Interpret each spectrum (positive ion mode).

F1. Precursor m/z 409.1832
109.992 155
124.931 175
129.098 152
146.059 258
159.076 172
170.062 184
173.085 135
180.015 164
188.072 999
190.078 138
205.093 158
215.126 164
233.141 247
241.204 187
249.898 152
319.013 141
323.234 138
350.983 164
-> Tentative composition C19H30NaO8+. This spectrum alone may not be enough to confirm it. Much of the strong signal is not assigned to this ion. Eluted at 79 s.

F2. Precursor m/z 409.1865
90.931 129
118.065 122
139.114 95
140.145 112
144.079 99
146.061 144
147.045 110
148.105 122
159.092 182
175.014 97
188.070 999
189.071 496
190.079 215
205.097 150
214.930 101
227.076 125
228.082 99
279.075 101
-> C22H25N4O4+; most likely C22H24N4O4 as [M+H]+. No structure assigned. Confidence 0.87. Eluted at 89 s.
Peaks:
- 118.065 C8H8N+
- 146.061 C9H8NO+
- 147.045 C9H7O2+
- 159.092 C10H11N2+
- 188.070 C11H10NO2+
- 205.097 C11H13N2O2+
- 227.076 C8H11N4O4+
- 228.082 C17H10N+
- 279.075 C16H11N2O3+

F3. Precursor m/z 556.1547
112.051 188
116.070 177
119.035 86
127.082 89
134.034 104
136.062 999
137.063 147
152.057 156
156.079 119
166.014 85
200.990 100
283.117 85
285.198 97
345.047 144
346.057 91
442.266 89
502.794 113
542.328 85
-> Tentative composition C20H27N7O10P+. A better scan would help confirm this. Confidence 0.63. Eluted at 144 s.
Ranked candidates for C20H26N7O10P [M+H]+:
- Cc1cn(C2CC(OP(=O)(O)OCC3OC(n4cnc5c(N)ncnc54)CC3O)C(CO)O2)c(=O)[nH]c1=O 0.21
- Cc1cn(C2CC(O)C(COP(=O)(O)OCC3OC(n4cnc5c(N)ncnc54)CC3O)O2)c(=O)[nH]c1=O 0.03
- Cc1cn(C2CC(O)C(COP(=O)(O)OC3CC(n4cnc5c(N)ncnc54)OC3CO)O2)c(=O)[nH]c1=O 0.03
- not listed 0.73
Peaks:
- 116.070 C5H10NO2+
- 119.035 C5H3N4+
- 134.034 C6H4N3O+
- 136.062 C5H6N5+
- 156.079 C4H15NO3P+
- 166.014 C7H4NO4+

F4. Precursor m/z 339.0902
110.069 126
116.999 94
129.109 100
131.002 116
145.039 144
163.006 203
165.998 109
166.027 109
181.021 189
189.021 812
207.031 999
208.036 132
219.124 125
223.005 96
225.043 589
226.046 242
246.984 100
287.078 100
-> Likely siloxane background ion. A better scan would help confirm this. Confidence 0.93. Eluted at 229 s.

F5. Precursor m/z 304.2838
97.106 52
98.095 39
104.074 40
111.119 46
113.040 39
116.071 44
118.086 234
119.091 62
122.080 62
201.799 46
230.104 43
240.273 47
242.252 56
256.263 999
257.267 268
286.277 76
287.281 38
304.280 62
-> Tentative composition C17H38NO3+. Confidence 0.84. Eluted at 313 s.
Peaks:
- 116.071 C5H10NO2+
- 118.086 C5H12NO2+
- 122.080 C4H12NO3+
- 256.263 C16H34NO+

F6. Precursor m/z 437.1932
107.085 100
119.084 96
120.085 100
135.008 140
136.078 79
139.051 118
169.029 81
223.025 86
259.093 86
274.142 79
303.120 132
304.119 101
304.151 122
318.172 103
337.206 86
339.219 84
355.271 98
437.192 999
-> Tentative composition C24H30NaO6+. A better scan would help confirm this. Eluted at 316 s.

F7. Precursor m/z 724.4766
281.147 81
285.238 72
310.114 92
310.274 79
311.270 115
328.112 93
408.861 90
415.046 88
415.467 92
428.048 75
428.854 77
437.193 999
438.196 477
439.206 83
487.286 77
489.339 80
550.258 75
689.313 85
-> Tentative composition C41H67NNaO8+. Another ion of the same compound would help confirm this. Confidence 0.74. Eluted at 326 s.
Peaks:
- 310.274 C19H36NO2+
- 437.193 C24H30NaO6+
- 439.206 C24H32NaO6+

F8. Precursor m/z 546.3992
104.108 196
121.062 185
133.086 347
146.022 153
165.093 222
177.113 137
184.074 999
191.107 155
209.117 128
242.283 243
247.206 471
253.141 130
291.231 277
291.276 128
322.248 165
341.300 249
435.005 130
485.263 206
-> By mass alone: 104.108 C5H14NO+. Commonly read as 104.108 (choline), though other structures fit. Eluted at 392 s.

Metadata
Organism listed for the study: Pseudomonas aeruginosa group
Instrument: maXis
Study design: Sputum samples from people with cystic fibrosis, healthy controls and a control group were grown in artificial media mimicking the CF lung at different pH values. The design tests how medium pH affects the metabolome of the resulting cultures. Raw sputum samples are also included.
Setting: pH 7.5
Material: sputum culture in artificial CF medium
Title: WinCF pH Experiments
Keywords: cystic fibrosis
